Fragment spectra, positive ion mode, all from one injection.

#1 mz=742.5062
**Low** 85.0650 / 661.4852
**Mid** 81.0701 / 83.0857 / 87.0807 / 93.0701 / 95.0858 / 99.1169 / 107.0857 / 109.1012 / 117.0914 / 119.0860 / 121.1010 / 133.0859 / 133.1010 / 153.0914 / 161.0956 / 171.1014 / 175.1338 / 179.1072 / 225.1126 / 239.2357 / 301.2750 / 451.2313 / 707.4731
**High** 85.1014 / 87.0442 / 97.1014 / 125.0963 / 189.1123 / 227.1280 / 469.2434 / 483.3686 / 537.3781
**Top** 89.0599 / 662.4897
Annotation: Fragments with one fitting formula: 97.1014 C7H13+, 89.0599 C4H9O2+, 85.1014 C6H13+. Possible markers: 89.0599 (polyethylene glycol unit). Retention 8.1 min.

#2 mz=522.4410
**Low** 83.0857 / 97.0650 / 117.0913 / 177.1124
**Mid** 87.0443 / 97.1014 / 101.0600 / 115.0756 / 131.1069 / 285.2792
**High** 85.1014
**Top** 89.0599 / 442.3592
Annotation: Fragments with one fitting formula: 115.0756 C6H11O2+, 89.0599 C4H9O2+, 85.1014 C6H13+. Possible markers: 89.0599 (polyethylene glycol unit). Retention 7.9 min.

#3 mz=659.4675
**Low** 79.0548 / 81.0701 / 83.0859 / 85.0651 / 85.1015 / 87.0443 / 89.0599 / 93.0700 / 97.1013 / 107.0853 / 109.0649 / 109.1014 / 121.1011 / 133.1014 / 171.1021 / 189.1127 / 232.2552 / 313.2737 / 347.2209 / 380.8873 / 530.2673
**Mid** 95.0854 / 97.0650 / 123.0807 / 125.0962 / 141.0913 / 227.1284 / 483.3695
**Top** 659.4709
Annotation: Fragments with one fitting formula: 141.0913 C8H13O2+, 125.0962 C8H13O+, 97.0650 C6H9O+. Formula candidates: C36H68O8P+, score 0.12. Retention 7.6 min.

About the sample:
Organism listed for the study: Homo sapiens
Acquired on: Q Exactive
Preparation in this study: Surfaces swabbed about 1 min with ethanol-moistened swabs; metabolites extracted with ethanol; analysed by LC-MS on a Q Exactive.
Extract: ethanol
Setting: house
Material: surface swab
Study: Homechem LCMS data
